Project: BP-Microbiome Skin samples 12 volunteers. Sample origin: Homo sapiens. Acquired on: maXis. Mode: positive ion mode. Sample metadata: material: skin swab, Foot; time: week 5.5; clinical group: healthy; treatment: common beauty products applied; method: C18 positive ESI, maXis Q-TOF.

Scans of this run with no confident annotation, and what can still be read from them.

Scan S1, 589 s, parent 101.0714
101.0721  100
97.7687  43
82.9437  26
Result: Best ion formula, uncertain: C4H9N2O+. This scan alone may not settle the call.

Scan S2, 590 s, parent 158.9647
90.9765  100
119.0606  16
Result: Reads as salt cluster ion (C2H2O4Na3+). This scan alone may not settle the call. (p = 0.94)

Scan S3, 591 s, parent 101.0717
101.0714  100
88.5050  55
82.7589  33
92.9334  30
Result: Best ion formula, uncertain: C4H9N2O+. This scan alone may not settle the call.

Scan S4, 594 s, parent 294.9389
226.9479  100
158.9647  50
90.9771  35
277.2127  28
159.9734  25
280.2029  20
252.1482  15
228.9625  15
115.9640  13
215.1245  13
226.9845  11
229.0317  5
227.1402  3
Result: Likely inorganic or metal-containing ion. This scan alone may not settle the call. (p = 0.78)

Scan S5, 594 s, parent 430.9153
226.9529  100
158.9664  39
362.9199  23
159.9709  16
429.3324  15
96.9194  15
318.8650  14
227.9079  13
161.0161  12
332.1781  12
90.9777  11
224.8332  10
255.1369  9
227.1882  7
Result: Likely inorganic or metal-containing ion. (p = 0.80)

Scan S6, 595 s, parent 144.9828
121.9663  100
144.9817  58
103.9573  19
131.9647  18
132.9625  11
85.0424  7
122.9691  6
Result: Best ion formula, uncertain: C5H2N2NaS+. This scan alone may not settle the call. Much of the strong signal is not assigned to this ion.

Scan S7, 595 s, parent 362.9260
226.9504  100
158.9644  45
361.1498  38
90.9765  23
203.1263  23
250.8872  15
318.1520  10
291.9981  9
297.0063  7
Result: Likely inorganic or metal-containing ion. (p = 0.80)

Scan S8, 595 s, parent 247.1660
124.0872  100 = C6H10N3+
247.1657  34 = C12H19N6+ precursor
165.1082  16
189.1222  12
206.1436  12
169.1300  8
230.1342  6
Result: Best ion formula, uncertain: C12H19N6+. This scan alone may not settle the call. (p = 0.90)

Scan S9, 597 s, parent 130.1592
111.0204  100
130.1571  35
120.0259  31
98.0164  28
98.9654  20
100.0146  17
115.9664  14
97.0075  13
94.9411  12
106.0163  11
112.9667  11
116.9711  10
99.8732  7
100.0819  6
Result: Best ion formula, uncertain: C8H20N+. This scan alone may not settle the call. Much of the strong signal is not assigned to this ion.

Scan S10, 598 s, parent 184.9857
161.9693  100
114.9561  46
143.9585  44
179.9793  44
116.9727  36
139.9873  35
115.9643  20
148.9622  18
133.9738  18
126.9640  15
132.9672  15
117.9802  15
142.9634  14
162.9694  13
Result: Likely inorganic or metal-containing ion. This scan alone may not settle the call. (p = 0.78)

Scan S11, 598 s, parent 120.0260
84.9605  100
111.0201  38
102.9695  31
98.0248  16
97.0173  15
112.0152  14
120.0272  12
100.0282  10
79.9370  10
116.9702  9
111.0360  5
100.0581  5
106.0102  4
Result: Likely inorganic or metal-containing ion. (p = 0.80)

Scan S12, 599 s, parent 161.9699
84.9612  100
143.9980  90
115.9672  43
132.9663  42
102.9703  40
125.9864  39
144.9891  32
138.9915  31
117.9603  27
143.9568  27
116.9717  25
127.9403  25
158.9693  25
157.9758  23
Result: Likely inorganic or metal-containing ion. This scan alone may not settle the call. (p = 0.78)

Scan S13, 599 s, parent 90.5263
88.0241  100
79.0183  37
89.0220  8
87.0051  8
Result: No confident match or formula.

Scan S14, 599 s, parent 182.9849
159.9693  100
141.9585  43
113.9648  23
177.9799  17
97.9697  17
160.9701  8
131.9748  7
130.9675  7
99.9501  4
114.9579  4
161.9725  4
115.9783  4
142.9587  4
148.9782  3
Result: Likely inorganic or metal-containing ion. (p = 0.80)

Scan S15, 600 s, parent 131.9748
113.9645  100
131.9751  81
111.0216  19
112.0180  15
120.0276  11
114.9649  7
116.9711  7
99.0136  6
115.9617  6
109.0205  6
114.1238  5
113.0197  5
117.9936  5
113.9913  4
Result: Reads as iron adduct ion (FeC2H6NO2+). This scan alone may not settle the call. (p = 0.92)

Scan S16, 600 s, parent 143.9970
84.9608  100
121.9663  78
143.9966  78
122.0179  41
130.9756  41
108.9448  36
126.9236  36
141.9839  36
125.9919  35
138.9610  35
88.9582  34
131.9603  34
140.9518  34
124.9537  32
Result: Likely inorganic or metal-containing ion. This scan alone may not settle the call. (p = 0.70)
